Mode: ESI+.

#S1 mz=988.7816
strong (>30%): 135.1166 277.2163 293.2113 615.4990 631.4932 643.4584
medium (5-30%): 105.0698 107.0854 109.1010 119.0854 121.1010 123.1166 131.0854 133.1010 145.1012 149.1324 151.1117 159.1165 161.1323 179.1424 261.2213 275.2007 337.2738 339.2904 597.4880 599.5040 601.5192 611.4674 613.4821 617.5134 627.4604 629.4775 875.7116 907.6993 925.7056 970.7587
Ion formula probably C59H106NO10+. Observed at 7.3 min. Energy setting: 35.
Assigned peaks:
  m/z 907.6993 C57H95O8+ (loss of C2H11NO2)
  m/z 875.7116 C57H95O6+ (loss of C2H11NO4)
  m/z 643.4584 C39H63O7+
  m/z 631.4932 C39H67O6+
  m/z 629.4775 C39H65O6+
  m/z 627.4604 C39H63O6+
  m/z 617.5134 C39H69O5+
  m/z 615.4990 C39H67O5+
  m/z 613.4821 C39H65O5+
  m/z 611.4674 C39H63O5+
  m/z 601.5192 C39H69O4+
  m/z 599.5040 C39H67O4+
  m/z 597.4880 C39H65O4+
  m/z 339.2904 C21H39O3+
  m/z 337.2738 C21H37O3+
  m/z 293.2113 C18H29O3+
  m/z 277.2163 C18H29O2+
  m/z 275.2007 C18H27O2+
  m/z 261.2213 C18H29O+
  m/z 179.1424 C12H19O+
  m/z 161.1323 C12H17+
  m/z 159.1165 C12H15+
  m/z 151.1117 C10H15O+
  m/z 149.1324 C11H17+
  m/z 145.1012 C11H13+
  m/z 135.1166 C10H15+
  m/z 131.0854 C10H11+
  m/z 123.1166 C9H15+
  m/z 119.0854 C9H11+
  m/z 109.1010 C8H13+
  m/z 107.0854 C8H11+
  m/z 105.0698 C8H9+

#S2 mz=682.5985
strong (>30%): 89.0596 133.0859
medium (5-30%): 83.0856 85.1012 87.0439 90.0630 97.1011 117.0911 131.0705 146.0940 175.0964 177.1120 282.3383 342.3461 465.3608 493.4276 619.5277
Likely formula C41H76O6 ([M+NH4]+, ion C41H80NO6+). The spectrum may be mixed. Observed at 7.3 min. Energy setting: 35.
Assigned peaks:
  m/z 619.5277 C39H71O5+ (loss of C2H9NO)
  m/z 175.0964 C8H15O4+
  m/z 131.0705 C6H11O3+
  m/z 117.0911 C6H13O2+
  m/z 97.1011 C7H13+
  m/z 87.0439 C4H7O2+
  m/z 85.1012 C6H13+
  m/z 83.0856 C6H11+

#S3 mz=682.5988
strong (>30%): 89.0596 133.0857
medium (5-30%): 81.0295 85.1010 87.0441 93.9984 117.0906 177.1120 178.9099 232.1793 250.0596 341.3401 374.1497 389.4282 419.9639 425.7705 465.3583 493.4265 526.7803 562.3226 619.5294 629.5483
Likely formula C41H76O6 ([M+NH4]+, ion C41H80NO6+). The spectrum may be mixed. Observed at 7.3 min. Energy setting: 35.
Assigned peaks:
  m/z 629.5483 C41H73O4+ (loss of 2 H2O + NH3)
  m/z 619.5294 C39H71O5+ (loss of C2H9NO)
  m/z 493.4265 C31H57O4+ (loss of C10H23NO2)
  m/z 341.3401 C22H45O2+
  m/z 117.0906 C6H13O2+
  m/z 87.0441 C4H7O2+
  m/z 85.1010 C6H13+

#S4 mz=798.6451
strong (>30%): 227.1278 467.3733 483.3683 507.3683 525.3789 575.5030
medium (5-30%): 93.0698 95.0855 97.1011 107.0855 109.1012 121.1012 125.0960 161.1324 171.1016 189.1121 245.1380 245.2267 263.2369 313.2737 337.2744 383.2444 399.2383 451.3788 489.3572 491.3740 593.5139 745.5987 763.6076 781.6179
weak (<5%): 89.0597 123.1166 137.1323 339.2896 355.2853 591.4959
Ion formula probably C46H88NO9+. Observed at 7.3 min. Energy setting: 35.
Assigned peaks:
  m/z 781.6179 C46H85O9+ (loss of NH3)
  m/z 763.6076 C46H83O8+ (loss of H2O + NH3)
  m/z 745.5987 C46H81O7+ (loss of 2 H2O + NH3)
  m/z 593.5139 C37H69O5+
  m/z 591.4959 C37H67O5+
  m/z 575.5030 C37H67O4+
  m/z 525.3789 C30H53O7+
  m/z 483.3683 C28H51O6+
  m/z 467.3733 C28H51O5+
  m/z 451.3788 C28H51O4+
  m/z 399.2383 C21H35O7+
  m/z 355.2853 C21H39O4+
  m/z 339.2896 C21H39O3+
  m/z 337.2744 C21H37O3+
  m/z 313.2737 C19H37O3+
  m/z 263.2369 C18H31O+
  m/z 245.2267 C18H29+
  m/z 245.1380 C12H21O5+
  m/z 227.1278 C12H19O4+
  m/z 189.1121 C9H17O4+
  m/z 171.1016 C9H15O3+
  m/z 161.1324 C12H17+
  m/z 137.1323 C10H17+
  m/z 125.0960 C8H13O+
  m/z 123.1166 C9H15+
  m/z 109.1012 C8H13+
  m/z 107.0855 C8H11+
  m/z 97.1011 C7H13+
  m/z 95.0855 C7H11+
  m/z 93.0698 C7H9+

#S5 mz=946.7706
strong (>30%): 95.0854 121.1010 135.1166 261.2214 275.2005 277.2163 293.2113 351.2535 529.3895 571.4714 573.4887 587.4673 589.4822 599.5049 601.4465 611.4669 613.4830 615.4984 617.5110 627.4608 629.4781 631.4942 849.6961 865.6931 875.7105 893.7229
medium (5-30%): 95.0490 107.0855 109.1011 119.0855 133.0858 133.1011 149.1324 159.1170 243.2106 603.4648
Ion formula probably C57H104NO9+. Observed at 7.3 min. Energy setting: 35.
Assigned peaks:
  m/z 893.7229 C57H97O7+ (loss of 2 H2O + NH3)
  m/z 875.7105 C57H95O6+ (loss of H9NO3)
  m/z 865.6931 C55H93O7+ (loss of C2H11NO2)
  m/z 849.6961 C55H93O6+ (loss of C2H11NO3)
  m/z 631.4942 C39H67O6+
  m/z 629.4781 C39H65O6+
  m/z 617.5110 C39H69O5+
  m/z 615.4984 C39H67O5+
  m/z 613.4830 C39H65O5+
  m/z 601.4465 C37H61O6+
  m/z 599.5049 C39H67O4+
  m/z 589.4822 C37H65O5+
  m/z 587.4673 C37H63O5+
  m/z 573.4887 C37H65O4+
  m/z 571.4714 C37H63O4+
  m/z 529.3895 C33H53O5+
  m/z 351.2535 C21H35O4+
  m/z 293.2113 C18H29O3+
  m/z 277.2163 C18H29O2+
  m/z 275.2005 C18H27O2+
  m/z 261.2214 C18H29O+
  m/z 243.2106 C18H27+
  m/z 159.1170 C12H15+
  m/z 149.1324 C11H17+
  m/z 135.1166 C10H15+
  m/z 119.0855 C9H11+
  m/z 109.1011 C8H13+
  m/z 107.0855 C8H11+
  m/z 95.0854 C7H11+
  m/z 95.0490 C6H7O+

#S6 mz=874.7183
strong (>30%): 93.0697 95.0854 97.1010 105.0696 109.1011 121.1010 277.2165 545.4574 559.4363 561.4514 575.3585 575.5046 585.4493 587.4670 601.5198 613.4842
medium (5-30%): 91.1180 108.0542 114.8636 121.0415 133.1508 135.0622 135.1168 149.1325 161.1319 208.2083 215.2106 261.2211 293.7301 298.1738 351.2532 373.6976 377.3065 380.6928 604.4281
Ion formula probably C53H96NO8+. This scan alone may not settle the call. The spectrum may be mixed. Observed at 7.3 min. Energy setting: 35.
Assigned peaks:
  m/z 613.4842 C39H65O5+
  m/z 601.5198 C39H69O4+
  m/z 587.4670 C37H63O5+
  m/z 585.4493 C37H61O5+
  m/z 575.5046 C37H67O4+
  m/z 561.4514 C35H61O5+
  m/z 559.4363 C35H59O5+
  m/z 545.4574 C35H61O4+
  m/z 351.2532 C21H35O4+
  m/z 277.2165 C18H29O2+
  m/z 261.2211 C18H29O+
  m/z 161.1319 C12H17+
  m/z 149.1325 C11H17+
  m/z 135.1168 C10H15+
  m/z 109.1011 C8H13+
  m/z 105.0696 C8H9+
  m/z 97.1010 C7H13+
  m/z 95.0854 C7H11+
  m/z 93.0697 C7H9+

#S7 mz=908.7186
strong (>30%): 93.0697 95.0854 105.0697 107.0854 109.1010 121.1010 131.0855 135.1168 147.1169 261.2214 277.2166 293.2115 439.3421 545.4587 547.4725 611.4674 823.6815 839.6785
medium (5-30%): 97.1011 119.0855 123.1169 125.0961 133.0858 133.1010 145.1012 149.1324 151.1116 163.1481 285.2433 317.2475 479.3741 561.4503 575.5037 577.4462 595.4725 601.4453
By mass alone: 163.1481 C12H19+, 151.1116 C10H15O+, 149.1324 C11H17+, 147.1169 C11H15+, 145.1012 C11H13+, 135.1168 C10H15+, 131.0855 C10H11+, 125.0961 C8H13O+, 123.1169 C9H15+, 119.0855 C9H11+, 109.1010 C8H13+, 107.0854 C8H11+, 105.0697 C8H9+, 97.1011 C7H13+, 95.0854 C7H11+, 93.0697 C7H9+. Observed at 7.3 min. Energy setting: 35.

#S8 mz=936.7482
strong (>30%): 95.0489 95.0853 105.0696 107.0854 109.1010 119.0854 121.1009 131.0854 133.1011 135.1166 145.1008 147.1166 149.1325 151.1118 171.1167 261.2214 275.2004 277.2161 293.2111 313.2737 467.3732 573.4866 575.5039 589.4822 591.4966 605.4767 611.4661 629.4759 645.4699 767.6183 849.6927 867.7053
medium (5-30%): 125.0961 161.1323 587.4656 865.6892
Ion formula probably C55H102NO10+. Observed at 7.3 min. Energy setting: 35.
Assigned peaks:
  m/z 865.6892 C55H93O7+ (loss of H9NO3)
  m/z 605.4767 C37H65O6+
  m/z 591.4966 C37H67O5+
  m/z 589.4822 C37H65O5+
  m/z 587.4656 C37H63O5+
  m/z 575.5039 C37H67O4+
  m/z 573.4866 C37H65O4+
  m/z 467.3732 C28H51O5+
  m/z 313.2737 C19H37O3+
  m/z 293.2111 C18H29O3+
  m/z 277.2161 C18H29O2+
  m/z 275.2004 C18H27O2+
  m/z 261.2214 C18H29O+
  m/z 171.1167 C13H15+
  m/z 161.1323 C12H17+
  m/z 151.1118 C10H15O+
  m/z 149.1325 C11H17+
  m/z 147.1166 C11H15+
  m/z 145.1008 C11H13+
  m/z 135.1166 C10H15+
  m/z 131.0854 C10H11+
  m/z 125.0961 C8H13O+
  m/z 119.0854 C9H11+
  m/z 109.1010 C8H13+
  m/z 107.0854 C8H11+
  m/z 105.0696 C8H9+
  m/z 95.0853 C7H11+
  m/z 95.0489 C6H7O+

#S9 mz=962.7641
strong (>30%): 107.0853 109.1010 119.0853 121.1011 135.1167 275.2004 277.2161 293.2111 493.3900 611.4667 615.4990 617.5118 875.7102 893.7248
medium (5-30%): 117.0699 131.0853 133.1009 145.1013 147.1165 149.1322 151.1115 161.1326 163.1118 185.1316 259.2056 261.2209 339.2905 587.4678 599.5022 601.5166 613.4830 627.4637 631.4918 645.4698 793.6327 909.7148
By mass alone: 163.1118 C11H15O+, 161.1326 C12H17+, 149.1322 C11H17+, 147.1165 C11H15+, 145.1013 C11H13+, 135.1167 C10H15+, 131.0853 C10H11+, 119.0853 C9H11+, 117.0699 C9H9+, 109.1010 C8H13+, 107.0853 C8H11+. Observed at 7.3 min. Energy setting: 35.

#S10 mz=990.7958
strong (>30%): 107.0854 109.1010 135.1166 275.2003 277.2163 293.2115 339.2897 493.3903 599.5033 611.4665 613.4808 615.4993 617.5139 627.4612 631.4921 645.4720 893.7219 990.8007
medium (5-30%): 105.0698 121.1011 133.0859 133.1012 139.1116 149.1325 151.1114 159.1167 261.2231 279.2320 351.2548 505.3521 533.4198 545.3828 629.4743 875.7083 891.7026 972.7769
By mass alone: 159.1167 C12H15+, 149.1325 C11H17+, 135.1166 C10H15+, 109.1010 C8H13+, 107.0854 C8H11+, 105.0698 C8H9+. Observed at 7.3 min. Energy setting: 35.

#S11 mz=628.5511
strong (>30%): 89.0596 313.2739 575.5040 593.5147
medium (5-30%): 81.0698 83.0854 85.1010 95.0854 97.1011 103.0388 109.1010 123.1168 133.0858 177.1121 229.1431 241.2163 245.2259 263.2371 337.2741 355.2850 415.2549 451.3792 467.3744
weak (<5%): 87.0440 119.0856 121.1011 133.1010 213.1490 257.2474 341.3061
Ion formula probably C37H74NO6+. Observed at 7.3 min. Energy setting: 35.
Assigned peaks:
  m/z 593.5147 C37H69O5+ (loss of H2O + NH3)
  m/z 575.5040 C37H67O4+ (loss of 2 H2O + NH3)
  m/z 355.2850 C21H39O4+
  m/z 341.3061 C21H41O3+
  m/z 337.2741 C21H37O3+
  m/z 313.2739 C19H37O3+
  m/z 263.2371 C18H31O+
  m/z 245.2259 C18H29+
  m/z 241.2163 C15H29O2+
  m/z 229.1431 C12H21O4+
  m/z 123.1168 C9H15+
  m/z 109.1010 C8H13+
  m/z 103.0388 C4H7O3+
  m/z 97.1011 C7H13+
  m/z 95.0854 C7H11+
  m/z 87.0440 C4H7O2+
  m/z 85.1010 C6H13+
  m/z 83.0854 C6H11+
  m/z 81.0698 C6H9+

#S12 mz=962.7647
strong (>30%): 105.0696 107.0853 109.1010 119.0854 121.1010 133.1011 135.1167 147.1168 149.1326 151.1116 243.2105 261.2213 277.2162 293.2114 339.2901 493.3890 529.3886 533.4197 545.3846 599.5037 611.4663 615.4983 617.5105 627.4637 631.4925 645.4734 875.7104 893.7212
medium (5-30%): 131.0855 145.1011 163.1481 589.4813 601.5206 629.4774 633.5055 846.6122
By mass alone: 163.1481 C12H19+, 149.1326 C11H17+, 147.1168 C11H15+, 145.1011 C11H13+, 135.1167 C10H15+, 131.0855 C10H11+, 119.0854 C9H11+, 109.1010 C8H13+, 107.0853 C8H11+, 105.0696 C8H9+. Observed at 7.3 min. Energy setting: 35.

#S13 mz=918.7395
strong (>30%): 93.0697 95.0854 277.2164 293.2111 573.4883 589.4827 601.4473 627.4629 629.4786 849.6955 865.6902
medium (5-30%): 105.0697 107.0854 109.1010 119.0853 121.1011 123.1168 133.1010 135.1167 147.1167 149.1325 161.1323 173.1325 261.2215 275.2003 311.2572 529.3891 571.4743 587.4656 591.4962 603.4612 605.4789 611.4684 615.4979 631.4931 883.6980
Ion formula probably C55H100NO9+. Observed at 7.3 min. Energy setting: 35.
Assigned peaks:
  m/z 883.6980 C55H95O8+ (loss of H2O + NH3)
  m/z 865.6902 C55H93O7+ (loss of 2 H2O + NH3)
  m/z 631.4931 C39H67O6+
  m/z 629.4786 C39H65O6+
  m/z 615.4979 C39H67O5+
  m/z 605.4789 C37H65O6+
  m/z 603.4612 C37H63O6+
  m/z 601.4473 C37H61O6+
  m/z 591.4962 C37H67O5+
  m/z 589.4827 C37H65O5+
  m/z 587.4656 C37H63O5+
  m/z 573.4883 C37H65O4+
  m/z 571.4743 C37H63O4+
  m/z 529.3891 C33H53O5+
  m/z 311.2572 C19H35O3+
  m/z 293.2111 C18H29O3+
  m/z 277.2164 C18H29O2+
  m/z 275.2003 C18H27O2+
  m/z 261.2215 C18H29O+
  m/z 173.1325 C13H17+
  m/z 161.1323 C12H17+
  m/z 149.1325 C11H17+
  m/z 147.1167 C11H15+
  m/z 135.1167 C10H15+
  m/z 123.1168 C9H15+
  m/z 119.0853 C9H11+
  m/z 109.1010 C8H13+
  m/z 107.0854 C8H11+
  m/z 105.0697 C8H9+
  m/z 95.0854 C7H11+
  m/z 93.0697 C7H9+

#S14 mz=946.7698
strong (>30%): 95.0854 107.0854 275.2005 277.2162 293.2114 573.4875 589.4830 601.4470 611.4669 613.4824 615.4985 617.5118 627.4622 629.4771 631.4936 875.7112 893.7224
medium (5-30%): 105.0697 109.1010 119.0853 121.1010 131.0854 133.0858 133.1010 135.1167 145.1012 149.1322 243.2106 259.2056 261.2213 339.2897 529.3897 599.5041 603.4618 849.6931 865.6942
Ion formula probably C57H104NO9+. Observed at 7.3 min. Energy setting: 35.
Assigned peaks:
  m/z 893.7224 C57H97O7+ (loss of 2 H2O + NH3)
  m/z 875.7112 C57H95O6+ (loss of H9NO3)
  m/z 865.6942 C55H93O7+ (loss of C2H11NO2)
  m/z 849.6931 C55H93O6+ (loss of C2H11NO3)
  m/z 631.4936 C39H67O6+
  m/z 629.4771 C39H65O6+
  m/z 617.5118 C39H69O5+
  m/z 615.4985 C39H67O5+
  m/z 613.4824 C39H65O5+
  m/z 603.4618 C37H63O6+
  m/z 601.4470 C37H61O6+
  m/z 599.5041 C39H67O4+
  m/z 589.4830 C37H65O5+
  m/z 573.4875 C37H65O4+
  m/z 529.3897 C33H53O5+
  m/z 339.2897 C21H39O3+
  m/z 293.2114 C18H29O3+
  m/z 277.2162 C18H29O2+
  m/z 275.2005 C18H27O2+
  m/z 261.2213 C18H29O+
  m/z 259.2056 C18H27O+
  m/z 243.2106 C18H27+
  m/z 149.1322 C11H17+
  m/z 145.1012 C11H13+
  m/z 135.1167 C10H15+
  m/z 131.0854 C10H11+
  m/z 119.0853 C9H11+
  m/z 109.1010 C8H13+
  m/z 107.0854 C8H11+
  m/z 105.0697 C8H9+
  m/z 95.0854 C7H11+

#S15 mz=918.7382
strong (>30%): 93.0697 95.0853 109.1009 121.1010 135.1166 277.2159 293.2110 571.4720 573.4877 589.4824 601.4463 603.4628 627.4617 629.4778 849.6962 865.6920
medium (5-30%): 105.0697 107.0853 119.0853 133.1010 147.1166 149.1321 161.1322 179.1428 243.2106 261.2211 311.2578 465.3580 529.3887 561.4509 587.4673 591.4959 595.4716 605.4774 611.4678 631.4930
Ion formula probably C55H100NO9+. Observed at 7.4 min. Energy setting: 35.
Assigned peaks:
  m/z 865.6920 C55H93O7+ (loss of 2 H2O + NH3)
  m/z 631.4930 C39H67O6+
  m/z 629.4778 C39H65O6+
  m/z 605.4774 C37H65O6+
  m/z 603.4628 C37H63O6+
  m/z 601.4463 C37H61O6+
  m/z 591.4959 C37H67O5+
  m/z 589.4824 C37H65O5+
  m/z 587.4673 C37H63O5+
  m/z 573.4877 C37H65O4+
  m/z 571.4720 C37H63O4+
  m/z 561.4509 C35H61O5+
  m/z 529.3887 C33H53O5+
  m/z 465.3580 C28H49O5+
  m/z 311.2578 C19H35O3+
  m/z 293.2110 C18H29O3+
  m/z 277.2159 C18H29O2+
  m/z 261.2211 C18H29O+
  m/z 243.2106 C18H27+
  m/z 179.1428 C12H19O+
  m/z 161.1322 C12H17+
  m/z 149.1321 C11H17+
  m/z 147.1166 C11H15+
  m/z 135.1166 C10H15+
  m/z 119.0853 C9H11+
  m/z 109.1009 C8H13+
  m/z 107.0853 C8H11+
  m/z 105.0697 C8H9+
  m/z 95.0853 C7H11+
  m/z 93.0697 C7H9+

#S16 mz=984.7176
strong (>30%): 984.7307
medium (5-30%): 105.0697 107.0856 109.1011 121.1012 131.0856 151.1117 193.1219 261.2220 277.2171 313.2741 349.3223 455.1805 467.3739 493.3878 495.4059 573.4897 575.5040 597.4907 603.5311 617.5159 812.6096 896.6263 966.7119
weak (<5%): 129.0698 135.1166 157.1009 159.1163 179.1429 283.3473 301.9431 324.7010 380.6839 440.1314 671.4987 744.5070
Ion formula probably C56H99NNaO11+. This ion alone may not settle the call. Observed at 7.3 min. Energy setting: 35.
Assigned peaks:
  m/z 812.6096 C48H85NaO8+•
  m/z 744.5070 C43H70NO9+
  m/z 671.4987 C37H69NO9+•
  m/z 617.5159 C39H69O5+
  m/z 575.5040 C37H67O4+
  m/z 573.4897 C37H65O4+
  m/z 467.3739 C28H51O5+
  m/z 313.2741 C19H37O3+
  m/z 277.2171 C18H29O2+
  m/z 261.2220 C18H29O+
  m/z 193.1219 C12H17O2+
  m/z 179.1429 C12H19O+
  m/z 159.1163 C12H15+
  m/z 157.1009 C12H13+
  m/z 151.1117 C10H15O+
  m/z 135.1166 C10H15+
  m/z 131.0856 C10H11+
  m/z 129.0698 C10H9+
  m/z 109.1011 C8H13+
  m/z 107.0856 C8H11+
  m/z 105.0697 C8H9+

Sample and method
Sample origin: Homo sapiens
MS platform: Obitrap ID-X Tribrid
Clinical group: deceased body donor
Material: tibial bone
Method: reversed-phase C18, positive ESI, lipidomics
Decomposition stage: Fresh
Time: 2-10 days (fresh, pre-placement)
Data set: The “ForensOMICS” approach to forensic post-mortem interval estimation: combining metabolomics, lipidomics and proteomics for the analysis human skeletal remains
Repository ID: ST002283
